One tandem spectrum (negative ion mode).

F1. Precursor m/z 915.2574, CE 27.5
strong (>30%): 134.038 [C8H6O2-•] 233.046 [C12H9O5-] 307.046 [C14H11O8-]
medium (5-30%): 72.993 [C2HO3-] 87.009 [C3H3O3-] 112.988 [C4HO4-] 135.046 [C8H7O2-] 149.061 [C9H9O2-] 160.017 161.025 [C9H5O3-] 162.032 [C9H6O3-•] 175.040 [C10H7O3-] 178.028 190.027 193.051 [C10H9O4-] 197.045 [C9H9O5-] 205.051 [C11H9O4-]
weak (<5%): 176.048 177.056 [C10H9O3-] 179.036 [C9H7O4-] 191.071 [C11H11O3-] 245.045 [C13H9O5-]
Identity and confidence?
Best ion formula, uncertain: C43H47O22-.
